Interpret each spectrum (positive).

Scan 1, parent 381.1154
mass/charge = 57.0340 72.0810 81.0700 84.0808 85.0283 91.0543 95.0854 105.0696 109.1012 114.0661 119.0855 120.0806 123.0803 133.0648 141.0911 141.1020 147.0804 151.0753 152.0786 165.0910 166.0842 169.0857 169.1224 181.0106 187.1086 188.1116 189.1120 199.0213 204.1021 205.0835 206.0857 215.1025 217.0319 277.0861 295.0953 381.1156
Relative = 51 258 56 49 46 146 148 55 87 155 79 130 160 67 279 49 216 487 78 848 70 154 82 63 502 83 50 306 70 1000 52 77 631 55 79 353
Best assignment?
Losses from the precursor: C6H8O6 to 205.0835. Low-mass fragments fit 169.1224 C10H17O2+, 141.0911 C8H13O2+, 123.0803 C8H11O+, 120.0806 C8H10N+, 119.0855 C9H11+, 114.0661 C4H8N3O+, 109.1012 C8H13+, 105.0696 C8H9+, 95.0854 C7H11+, 91.0543 C7H7+, 81.0700 C6H9+, 72.0810 C4H10N+, 57.0340 C3H5O+. Retention 155 s.

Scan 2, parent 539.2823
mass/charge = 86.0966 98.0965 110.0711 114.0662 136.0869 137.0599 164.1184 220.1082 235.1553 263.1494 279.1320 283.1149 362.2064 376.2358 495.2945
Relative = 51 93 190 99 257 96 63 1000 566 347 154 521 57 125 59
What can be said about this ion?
Low-mass fragments fit 110.0711 C5H8N3+, 98.0965 C6H12N+, 86.0966 C5H12N+. Retention 153 s.

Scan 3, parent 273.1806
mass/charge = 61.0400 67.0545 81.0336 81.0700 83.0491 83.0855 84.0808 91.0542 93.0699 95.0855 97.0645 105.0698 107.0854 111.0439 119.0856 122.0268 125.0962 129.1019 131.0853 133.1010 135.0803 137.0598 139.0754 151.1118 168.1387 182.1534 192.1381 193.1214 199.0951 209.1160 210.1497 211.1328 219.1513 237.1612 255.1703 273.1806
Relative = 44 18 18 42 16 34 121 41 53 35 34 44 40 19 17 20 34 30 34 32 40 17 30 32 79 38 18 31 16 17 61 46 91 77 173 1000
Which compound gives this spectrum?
Losses from the precursor: H2O to 255.1703. Low-mass fragments fit 168.1387 C10H18NO+, 151.1118 C10H15O+, 135.0803 C9H11O+, 133.1010 C10H13+, 125.0962 C8H13O+, 119.0856 C9H11+, 111.0439 C6H7O2+, 107.0854 C8H11+, 105.0698 C8H9+, 95.0855 C7H11+, 93.0699 C7H9+, 91.0542 C7H7+, 84.0808 C5H10N+, 83.0855 C6H11+, 83.0491 C5H7O+, 81.0700 C6H9+, 81.0336 C5H5O+, 67.0545 C5H7+. Retention 146 s.

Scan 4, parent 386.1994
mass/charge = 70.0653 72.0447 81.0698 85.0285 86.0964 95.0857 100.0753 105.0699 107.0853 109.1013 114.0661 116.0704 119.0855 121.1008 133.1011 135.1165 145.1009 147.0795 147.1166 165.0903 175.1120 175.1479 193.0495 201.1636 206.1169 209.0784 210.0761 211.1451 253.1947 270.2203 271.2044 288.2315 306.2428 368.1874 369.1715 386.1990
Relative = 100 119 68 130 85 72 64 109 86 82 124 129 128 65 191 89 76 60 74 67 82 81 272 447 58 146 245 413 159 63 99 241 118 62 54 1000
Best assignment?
Losses from the precursor: SO3 to 306.2428. Low-mass fragments fit 147.1166 C11H15+, 145.1009 C11H13+, 135.1165 C10H15+, 133.1011 C10H13+, 121.1008 C9H13+, 119.0855 C9H11+, 116.0704 C5H10NO2+, 114.0661 C4H8N3O+, 109.1013 C8H13+, 107.0853 C8H11+, 105.0699 C8H9+, 95.0857 C7H11+, 86.0964 C5H12N+, 85.0285 C4H5O2+, 81.0698 C6H9+, 72.0447 C3H6NO+, 70.0653 C4H8N+. Retention 155 s.

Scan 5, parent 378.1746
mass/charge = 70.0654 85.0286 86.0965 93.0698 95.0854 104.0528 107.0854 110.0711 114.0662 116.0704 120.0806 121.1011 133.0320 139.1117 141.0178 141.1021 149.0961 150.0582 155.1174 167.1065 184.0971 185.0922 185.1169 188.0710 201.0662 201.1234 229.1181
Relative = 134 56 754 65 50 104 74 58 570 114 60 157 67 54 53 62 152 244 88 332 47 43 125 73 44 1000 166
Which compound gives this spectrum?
Ion formula C16H28NO9+; adduct and structure open. A better scan would help confirm this. Retention 139 s.

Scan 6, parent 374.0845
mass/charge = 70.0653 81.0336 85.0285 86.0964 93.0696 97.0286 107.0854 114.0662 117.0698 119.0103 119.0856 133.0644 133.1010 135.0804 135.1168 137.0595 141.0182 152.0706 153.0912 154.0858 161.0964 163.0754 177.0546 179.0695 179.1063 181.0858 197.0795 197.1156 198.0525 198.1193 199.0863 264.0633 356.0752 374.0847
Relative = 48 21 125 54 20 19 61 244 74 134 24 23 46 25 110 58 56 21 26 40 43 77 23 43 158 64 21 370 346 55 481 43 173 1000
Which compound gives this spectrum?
Losses from the precursor: H2O to 356.0752, C6H8O6 to 198.0525. Low-mass fragments fit 135.1168 C10H15+, 135.0804 C9H11O+, 133.1010 C10H13+, 119.0856 C9H11+, 117.0698 C9H9+, 107.0854 C8H11+, 86.0964 C5H12N+, 85.0285 C4H5O2+, 70.0653 C4H8N+. Retention 141 s.

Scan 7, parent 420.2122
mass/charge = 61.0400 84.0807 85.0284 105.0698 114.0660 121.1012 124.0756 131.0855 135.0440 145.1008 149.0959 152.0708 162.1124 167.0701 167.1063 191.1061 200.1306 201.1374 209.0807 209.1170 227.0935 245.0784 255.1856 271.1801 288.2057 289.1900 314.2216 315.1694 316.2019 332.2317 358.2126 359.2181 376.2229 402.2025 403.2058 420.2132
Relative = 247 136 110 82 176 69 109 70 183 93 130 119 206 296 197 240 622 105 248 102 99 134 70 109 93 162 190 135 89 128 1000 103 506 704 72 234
ann = - [C5H10N+] [C4H5O2+] [C8H9+] [C4H8N3O+] [C9H13+] [C7H10NO+] [C10H11+] [C8H7O2+] [C11H13+] [C10H13O+] [C8H10NO2+] [C7H16NO3+] [C9H11O3+] [C10H15O2+] [C12H15O2+] [C13H16N2+•] - [C11H13O4+] [C12H17O3+] - [C12H11N3O3+•] [C17H23N2+] [C17H23N2O+] [C17H26N3O+] [C17H25N2O2+] [C19H28N3O+] [C18H23N2O3+] [C18H26N3O2+] [C19H30N3O2+ loss of C2O4] [C20H28N3O3+ loss of CH2O3] - [C20H30N3O4+ loss of CO2] [C21H28N3O5+ loss of H2O] - [precursor]
Identity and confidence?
Tentative composition C21H30N3O6+. (p = 0.63). Retention 138 s.

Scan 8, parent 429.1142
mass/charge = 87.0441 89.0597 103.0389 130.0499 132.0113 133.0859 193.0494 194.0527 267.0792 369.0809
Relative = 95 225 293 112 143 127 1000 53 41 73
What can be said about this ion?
Low-mass fragments fit 133.0859 C6H13O3+, 130.0499 C5H8NO3+, 103.0389 C4H7O3+, 89.0597 C4H9O2+, 87.0441 C4H7O2+. Tentative formulas, best first: C18H25N2O6S2+ 0.20. Retention 159 s.

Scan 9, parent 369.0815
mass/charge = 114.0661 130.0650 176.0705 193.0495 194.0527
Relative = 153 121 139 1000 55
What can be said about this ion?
Losses from the precursor: C6H8O6 to 193.0495. Low-mass fragments fit 130.0650 C9H8N+, 114.0661 C4H8N3O+. Retention 156 s.

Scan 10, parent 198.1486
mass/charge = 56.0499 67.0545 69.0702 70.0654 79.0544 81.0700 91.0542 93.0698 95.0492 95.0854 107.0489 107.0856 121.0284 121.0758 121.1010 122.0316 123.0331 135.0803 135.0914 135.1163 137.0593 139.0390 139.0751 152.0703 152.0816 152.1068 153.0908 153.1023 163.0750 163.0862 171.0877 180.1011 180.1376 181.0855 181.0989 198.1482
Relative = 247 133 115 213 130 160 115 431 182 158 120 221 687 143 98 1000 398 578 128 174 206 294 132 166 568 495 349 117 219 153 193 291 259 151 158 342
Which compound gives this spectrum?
Ion formula C11H20NO2+; adduct and structure open. Retention 140 s.

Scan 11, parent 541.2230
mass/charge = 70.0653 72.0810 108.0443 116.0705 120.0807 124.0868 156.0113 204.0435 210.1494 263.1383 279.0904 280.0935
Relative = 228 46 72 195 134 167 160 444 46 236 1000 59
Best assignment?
Low-mass fragments fit 124.0868 C6H10N3+, 120.0807 C8H10N+, 116.0705 C5H10NO2+, 108.0443 C6H6NO+, 70.0653 C4H8N+. Retention 138 s.

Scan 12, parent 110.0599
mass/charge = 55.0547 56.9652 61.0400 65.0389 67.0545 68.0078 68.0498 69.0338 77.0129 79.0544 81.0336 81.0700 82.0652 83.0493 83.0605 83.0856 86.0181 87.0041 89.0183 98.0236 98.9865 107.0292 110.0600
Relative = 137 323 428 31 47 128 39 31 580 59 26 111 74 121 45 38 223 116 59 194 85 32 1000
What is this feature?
Tentative composition C6H8NO+. Some main peaks are unassigned, so the spectrum may be mixed. Retention 139 s.

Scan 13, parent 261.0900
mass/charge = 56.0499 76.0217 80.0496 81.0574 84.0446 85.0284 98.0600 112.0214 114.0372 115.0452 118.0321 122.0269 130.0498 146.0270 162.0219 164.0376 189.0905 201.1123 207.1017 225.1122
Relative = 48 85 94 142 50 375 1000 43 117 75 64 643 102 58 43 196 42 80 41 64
ann = [C3H6N+] [C2H6NS+] [C5H6N+] - [C4H6NO+] [C4H5O2+] [C5H8NO+] [C5H6NS+] [C5H8NS+] - [C4H8NOS+] [C3H8NO2S+] [C5H8NO3+] [C5H8NO2S+] [C5H8NO3S+ loss of C5H9NO] [C5H10NO3S+ loss of C5H7NO] - [C10H17O4+ loss of N2S] - -
What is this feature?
C10H17N2O4S+; most likely C10H16N2O4S as [M+H]+. No structure assigned. (p = 0.83). Retention 144 s.

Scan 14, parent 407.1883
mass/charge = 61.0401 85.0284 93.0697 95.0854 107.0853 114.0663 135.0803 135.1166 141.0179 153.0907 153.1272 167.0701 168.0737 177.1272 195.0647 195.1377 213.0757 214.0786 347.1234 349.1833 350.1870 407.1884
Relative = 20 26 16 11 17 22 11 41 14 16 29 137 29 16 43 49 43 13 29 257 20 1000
ann = - [C4H5O2+] [C7H9+] [C7H11+] [C8H11+] - [C9H11O+] [C10H15+] [C6H5O4+] [C9H13O2+] [C10H17O+] [C9H11O3+] - [C12H17O+] [C10H11O4+] [C12H19O2+] [C10H13O5+] - - - - [precursor]
Best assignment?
Tentative composition C18H31O10+. A better scan would help confirm this. (p = 0.68). Retention 149 s.

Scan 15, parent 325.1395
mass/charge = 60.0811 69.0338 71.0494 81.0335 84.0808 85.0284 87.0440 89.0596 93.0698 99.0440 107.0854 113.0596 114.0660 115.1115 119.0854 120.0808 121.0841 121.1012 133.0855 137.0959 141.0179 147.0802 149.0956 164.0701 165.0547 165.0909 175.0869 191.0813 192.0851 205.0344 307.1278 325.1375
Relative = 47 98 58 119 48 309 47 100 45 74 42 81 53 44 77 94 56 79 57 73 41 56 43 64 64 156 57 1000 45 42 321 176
ann = [C3H10N+] [C4H5O+] [C4H7O+] [C5H5O+] [C5H10N+] [C4H5O2+] [C4H7O2+] [C4H9O2+] [C7H9+] [C5H7O2+] [C8H11+] [C6H9O2+] - [C7H15O+] [C9H11+] [C8H10N+] - [C9H13+] [C6H13O3+] [C9H13O+] [C6H5O4+] [C10H11O+] [C10H13O+] [C9H10NO2+] [C9H9O3+] [C10H13O2+] [C10H11N2O+] [C10H11N2O2+] - - [C15H19N2O5+ loss of H2O] [precursor]
Best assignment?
C15H21N2O6+; most likely C15H20N2O6 as [M+H]+. No structure assigned. (p = 0.85). Retention 148 s.
Structure candidates for C15H20N2O6 [M+H]+, most likely first: Quinoxalinedione + 2Methyl +, Cc1cc2[nH]c(=O)c(=O)n(CC(O)C(O)C(O)CO)c2cc1C: 0.43 | Cc1cc2[nH]c(=O)c(=O)n(C(O)C(O)C(O)CCO)c2cc1C (in silico): 0.07 | something else: 0.50

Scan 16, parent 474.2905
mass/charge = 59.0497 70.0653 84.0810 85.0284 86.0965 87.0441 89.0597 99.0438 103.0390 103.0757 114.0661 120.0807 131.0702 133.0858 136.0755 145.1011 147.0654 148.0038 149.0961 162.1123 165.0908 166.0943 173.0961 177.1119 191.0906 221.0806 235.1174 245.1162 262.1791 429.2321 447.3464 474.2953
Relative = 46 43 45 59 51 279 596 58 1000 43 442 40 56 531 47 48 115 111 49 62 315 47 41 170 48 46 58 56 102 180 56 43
ann = [C3H7O+] - - [C4H5O2+] - [C4H7O2+] [C4H9O2+] [C5H7O2+] [C4H7O3+] [C5H11O2+] - - [C6H11O3+] [C6H13O3+] - [C11H13+] [C6H11O4+] - [C10H13O+] [C7H16NO3+] [C10H13O2+] - [C12H13O+] [C8H17O4+] [C8H15O5+] [C12H13O4+] [C10H19O6+] [C15H17O3+] - [C18H37O11+ loss of C2H7N] - [precursor]
Annotation?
C20H44NO11+; most likely C20H40O11 as [M+NH4]+. No structure assigned. (p = 0.80). Retention 160 s.
Structure candidates, most likely first: NOCCOCCOCCOCCOCCOCCOCCOCCOCCOCCO as [M+H]+: 0.07 | CCOC(=O)COCCOCCOCCOCCOCCOCCOCCOCCO as [M+NH4]+ (in silico): 0.07 | something else: 0.86

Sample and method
Organism: Homo sapiens
Instrument: Q Exactive
Clinical group: no diabetes, overweight
Method: C18 RP-UHPLC, positive mode, Q Exactive
Material: urine
Dataset: IIN - Seed Urine Data
